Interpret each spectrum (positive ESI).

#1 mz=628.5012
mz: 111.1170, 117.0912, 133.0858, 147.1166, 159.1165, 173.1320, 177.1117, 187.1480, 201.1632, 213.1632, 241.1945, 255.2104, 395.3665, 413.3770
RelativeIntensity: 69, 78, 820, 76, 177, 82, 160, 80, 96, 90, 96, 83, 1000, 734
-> Small ions: 173.1320 C13H17+, 159.1165 C12H15+, 147.1166 C11H15+, 133.0858 C6H13O3+, 117.0912 C6H13O2+, 111.1170 C8H15+. Possible markers: 133.0858 (polyethylene glycol unit). tR 369 s.

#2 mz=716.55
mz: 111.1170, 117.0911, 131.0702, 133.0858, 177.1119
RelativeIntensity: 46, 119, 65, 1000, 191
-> Small ions: 133.0858 C6H13O3+, 131.0702 C6H11O3+, 117.0911 C6H13O2+. Possible markers: 133.0858 (polyethylene glycol unit). tR 369 s.

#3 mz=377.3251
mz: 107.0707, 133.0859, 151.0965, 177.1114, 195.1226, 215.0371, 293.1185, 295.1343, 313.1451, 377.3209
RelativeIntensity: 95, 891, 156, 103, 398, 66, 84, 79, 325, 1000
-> Small ions: 133.0859 C6H13O3+, 107.0707 C4H11O3+. Possible markers: 133.0859 (polyethylene glycol unit). tR 370 s.

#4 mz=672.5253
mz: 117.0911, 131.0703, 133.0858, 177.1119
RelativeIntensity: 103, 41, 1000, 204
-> Small ions: 133.0858 C6H13O3+, 117.0911 C6H13O2+. Possible markers: 133.0858 (polyethylene glycol unit). tR 371 s.

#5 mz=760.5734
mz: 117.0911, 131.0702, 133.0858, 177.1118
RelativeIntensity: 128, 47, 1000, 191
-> Small ions: 133.0858 C6H13O3+, 117.0911 C6H13O2+. Possible markers: 133.0858 (polyethylene glycol unit). tR 371 s.

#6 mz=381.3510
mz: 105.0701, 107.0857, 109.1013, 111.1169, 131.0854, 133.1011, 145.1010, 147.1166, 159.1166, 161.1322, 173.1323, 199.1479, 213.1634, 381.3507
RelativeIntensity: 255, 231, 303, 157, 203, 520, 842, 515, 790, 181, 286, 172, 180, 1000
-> Small ions: 173.1323 C13H17+, 161.1322 C12H17+, 159.1166 C12H15+, 147.1166 C11H15+, 145.1010 C11H13+, 133.1011 C10H13+, 131.0854 C10H11+, 111.1169 C8H15+, 109.1013 C8H13+, 107.0857 C8H11+, 105.0701 C8H9+. tR 371 s.

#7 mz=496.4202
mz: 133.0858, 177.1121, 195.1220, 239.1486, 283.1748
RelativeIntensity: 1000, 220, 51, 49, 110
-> Small ions: 133.0858 C6H13O3+. Possible markers: 133.0858 (polyethylene glycol unit). tR 373 s.

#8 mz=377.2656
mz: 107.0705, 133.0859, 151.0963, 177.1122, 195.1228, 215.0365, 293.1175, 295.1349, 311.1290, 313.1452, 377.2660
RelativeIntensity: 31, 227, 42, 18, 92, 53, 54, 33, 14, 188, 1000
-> Small ions: 133.0859 C6H13O3+, 107.0705 C4H11O3+. Possible markers: 133.0859 (polyethylene glycol unit). tR 373 s.

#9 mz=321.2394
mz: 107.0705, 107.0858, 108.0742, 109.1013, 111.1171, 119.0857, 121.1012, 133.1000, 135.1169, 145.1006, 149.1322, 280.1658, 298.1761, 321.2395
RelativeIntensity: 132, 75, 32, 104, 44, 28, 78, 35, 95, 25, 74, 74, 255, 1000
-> Small ions: 119.0857 C9H11+, 111.1171 C8H15+, 109.1013 C8H13+, 107.0858 C8H11+, 107.0705 C4H11O3+. tR 374 s.

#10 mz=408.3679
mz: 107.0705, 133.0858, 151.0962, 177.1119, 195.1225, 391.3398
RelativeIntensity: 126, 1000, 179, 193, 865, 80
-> Small ions: 133.0858 C6H13O3+, 107.0705 C4H11O3+. Possible markers: 133.0858 (polyethylene glycol unit). tR 374 s.

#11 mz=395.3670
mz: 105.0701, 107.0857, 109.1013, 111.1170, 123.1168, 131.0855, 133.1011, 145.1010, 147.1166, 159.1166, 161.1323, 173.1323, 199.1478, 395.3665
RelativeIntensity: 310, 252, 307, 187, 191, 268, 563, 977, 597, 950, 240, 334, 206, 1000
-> Small ions: 173.1323 C13H17+, 161.1323 C12H17+, 159.1166 C12H15+, 147.1166 C11H15+, 145.1010 C11H13+, 133.1011 C10H13+, 131.0855 C10H11+, 123.1168 C9H15+, 111.1170 C8H15+, 109.1013 C8H13+, 107.0857 C8H11+, 105.0701 C8H9+. tR 378 s.

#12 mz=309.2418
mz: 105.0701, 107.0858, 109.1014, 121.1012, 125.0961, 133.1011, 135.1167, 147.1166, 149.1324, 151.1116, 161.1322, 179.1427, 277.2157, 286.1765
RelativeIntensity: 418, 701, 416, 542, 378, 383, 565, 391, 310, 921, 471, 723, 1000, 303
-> Small ions: 161.1322 C12H17+, 149.1324 C11H17+, 147.1166 C11H15+, 135.1167 C10H15+, 133.1011 C10H13+, 125.0961 C8H13O+, 109.1014 C8H13+, 107.0858 C8H11+, 105.0701 C8H9+. tR 379 s.

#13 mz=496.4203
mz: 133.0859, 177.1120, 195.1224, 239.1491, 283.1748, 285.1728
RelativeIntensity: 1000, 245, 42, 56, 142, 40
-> Small ions: 133.0859 C6H13O3+. Possible markers: 133.0859 (polyethylene glycol unit). tR 379 s.

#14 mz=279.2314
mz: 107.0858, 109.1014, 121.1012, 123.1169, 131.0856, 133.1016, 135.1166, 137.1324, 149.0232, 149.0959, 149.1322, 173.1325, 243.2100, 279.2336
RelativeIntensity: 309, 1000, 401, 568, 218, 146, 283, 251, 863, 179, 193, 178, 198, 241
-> Small ions: 149.1322 C11H17+, 137.1324 C10H17+, 135.1166 C10H15+, 133.1016 C10H13+, 123.1169 C9H15+, 109.1014 C8H13+, 107.0858 C8H11+. tR 380 s.

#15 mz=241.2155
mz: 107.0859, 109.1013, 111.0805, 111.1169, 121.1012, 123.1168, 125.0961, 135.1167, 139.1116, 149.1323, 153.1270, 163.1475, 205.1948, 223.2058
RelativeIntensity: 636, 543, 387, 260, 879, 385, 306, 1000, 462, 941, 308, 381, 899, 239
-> Small ions: 125.0961 C8H13O+, 123.1168 C9H15+, 111.1169 C8H15+, 111.0805 C7H11O+, 109.1013 C8H13+. tR 383 s.

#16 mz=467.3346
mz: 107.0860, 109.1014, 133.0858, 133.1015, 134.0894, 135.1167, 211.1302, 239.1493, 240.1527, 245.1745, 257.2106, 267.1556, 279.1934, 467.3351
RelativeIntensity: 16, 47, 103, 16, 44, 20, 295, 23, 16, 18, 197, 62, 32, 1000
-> Small ions: 135.1167 C10H15+, 133.1015 C10H13+, 109.1014 C8H13+, 107.0860 C8H11+. tR 385 s.

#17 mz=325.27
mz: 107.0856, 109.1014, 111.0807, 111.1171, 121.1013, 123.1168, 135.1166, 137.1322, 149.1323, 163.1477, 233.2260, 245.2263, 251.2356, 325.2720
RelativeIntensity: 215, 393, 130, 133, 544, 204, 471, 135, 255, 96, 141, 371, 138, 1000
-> Small ions: 123.1168 C9H15+, 111.1171 C8H15+, 111.0807 C7H11O+, 109.1014 C8H13+, 107.0856 C8H11+. tR 386 s.

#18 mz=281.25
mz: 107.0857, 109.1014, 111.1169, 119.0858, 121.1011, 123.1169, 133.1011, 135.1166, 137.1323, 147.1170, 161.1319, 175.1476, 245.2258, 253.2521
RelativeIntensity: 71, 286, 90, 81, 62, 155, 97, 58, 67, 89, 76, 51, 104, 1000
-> Not annotated. tR 387 s.

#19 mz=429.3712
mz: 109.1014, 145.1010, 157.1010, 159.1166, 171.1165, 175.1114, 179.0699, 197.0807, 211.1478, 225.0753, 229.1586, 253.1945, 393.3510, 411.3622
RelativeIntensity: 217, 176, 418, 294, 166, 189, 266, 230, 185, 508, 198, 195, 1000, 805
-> Small ions: 171.1165 C13H15+, 159.1166 C12H15+, 157.1010 C12H13+, 145.1010 C11H13+, 109.1014 C8H13+. tR 388 s.

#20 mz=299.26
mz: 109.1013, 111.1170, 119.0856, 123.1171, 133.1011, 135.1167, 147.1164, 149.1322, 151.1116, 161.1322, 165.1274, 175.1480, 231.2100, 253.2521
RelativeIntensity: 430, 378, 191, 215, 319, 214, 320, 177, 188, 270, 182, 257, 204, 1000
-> Small ions: 123.1171 C9H15+, 111.1170 C8H15+, 109.1013 C8H13+. tR 388 s.

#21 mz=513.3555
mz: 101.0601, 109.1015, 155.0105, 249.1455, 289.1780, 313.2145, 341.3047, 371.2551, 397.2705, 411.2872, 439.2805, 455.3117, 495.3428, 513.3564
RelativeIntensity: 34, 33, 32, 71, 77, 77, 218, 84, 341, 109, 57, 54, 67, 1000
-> Small ions: 109.1015 C8H13+, 101.0601 C5H9O2+. tR 389 s.

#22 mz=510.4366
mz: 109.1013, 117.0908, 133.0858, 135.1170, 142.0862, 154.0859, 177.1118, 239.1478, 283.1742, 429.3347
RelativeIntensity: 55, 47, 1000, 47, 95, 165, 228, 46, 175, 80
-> Small ions: 142.0862 C7H12NO2+, 133.0858 C6H13O3+, 109.1013 C8H13+. Possible markers: 133.0858 (polyethylene glycol unit). tR 389 s.

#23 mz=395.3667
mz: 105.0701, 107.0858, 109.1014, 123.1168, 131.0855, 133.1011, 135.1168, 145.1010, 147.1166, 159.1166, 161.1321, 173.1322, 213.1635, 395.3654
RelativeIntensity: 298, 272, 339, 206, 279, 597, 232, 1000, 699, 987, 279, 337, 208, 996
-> Small ions: 173.1322 C13H17+, 161.1321 C12H17+, 159.1166 C12H15+, 147.1166 C11H15+, 145.1010 C11H13+, 135.1168 C10H15+, 133.1011 C10H13+, 131.0855 C10H11+, 123.1168 C9H15+, 109.1014 C8H13+, 107.0858 C8H11+, 105.0701 C8H9+. tR 390 s.

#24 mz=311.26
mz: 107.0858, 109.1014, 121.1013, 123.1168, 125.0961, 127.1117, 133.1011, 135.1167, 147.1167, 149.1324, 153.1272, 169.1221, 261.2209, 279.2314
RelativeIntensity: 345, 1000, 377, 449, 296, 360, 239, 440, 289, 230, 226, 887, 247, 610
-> Small ions: 127.1117 C8H15O+, 125.0961 C8H13O+, 123.1168 C9H15+, 109.1014 C8H13+, 107.0858 C8H11+. tR 392 s.

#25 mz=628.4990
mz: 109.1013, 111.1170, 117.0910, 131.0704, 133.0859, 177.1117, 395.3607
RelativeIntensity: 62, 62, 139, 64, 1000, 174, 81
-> Small ions: 133.0859 C6H13O3+, 131.0704 C6H11O3+, 117.0910 C6H13O2+, 111.1170 C8H15+, 109.1013 C8H13+. Possible markers: 133.0859 (polyethylene glycol unit). tR 395 s.

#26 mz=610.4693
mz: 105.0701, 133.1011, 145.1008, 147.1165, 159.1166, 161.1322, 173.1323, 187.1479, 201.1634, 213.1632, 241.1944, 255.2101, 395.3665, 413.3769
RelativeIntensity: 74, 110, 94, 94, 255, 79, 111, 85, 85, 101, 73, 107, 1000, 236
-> Small ions: 173.1323 C13H17+, 161.1322 C12H17+, 159.1166 C12H15+, 147.1165 C11H15+, 145.1008 C11H13+, 133.1011 C10H13+, 105.0701 C8H9+. tR 395 s.

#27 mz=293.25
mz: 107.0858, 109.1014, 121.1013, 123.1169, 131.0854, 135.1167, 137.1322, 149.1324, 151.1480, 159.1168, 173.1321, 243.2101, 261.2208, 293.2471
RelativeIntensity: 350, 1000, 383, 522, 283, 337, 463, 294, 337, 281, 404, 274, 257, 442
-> No confident match or formula. tR 396 s.

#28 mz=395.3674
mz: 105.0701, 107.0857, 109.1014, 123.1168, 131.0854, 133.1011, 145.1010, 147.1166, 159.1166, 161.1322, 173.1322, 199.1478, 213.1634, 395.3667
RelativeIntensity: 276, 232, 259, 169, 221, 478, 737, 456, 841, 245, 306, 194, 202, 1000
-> Small ions: 173.1322 C13H17+, 161.1322 C12H17+, 159.1166 C12H15+, 147.1166 C11H15+, 145.1010 C11H13+, 133.1011 C10H13+, 131.0854 C10H11+, 123.1168 C9H15+, 109.1014 C8H13+, 107.0857 C8H11+, 105.0701 C8H9+. tR 396 s.

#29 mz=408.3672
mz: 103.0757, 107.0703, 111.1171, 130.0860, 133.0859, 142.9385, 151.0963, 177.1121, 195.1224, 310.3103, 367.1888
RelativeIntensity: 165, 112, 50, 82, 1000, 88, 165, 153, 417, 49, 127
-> Small ions: 133.0859 C6H13O3+, 107.0703 C4H11O3+, 103.0757 C5H11O2+. Possible markers: 133.0859 (polyethylene glycol unit). tR 397 s.

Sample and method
Listed for the study as a whole: Homo sapiens, Felis catus
Instrument: qExactive
Extract: 70% methanol swab extract
Method: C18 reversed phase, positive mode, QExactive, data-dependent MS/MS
Title: Fermentation Festival Samples GNPS
Tags: Fermentation
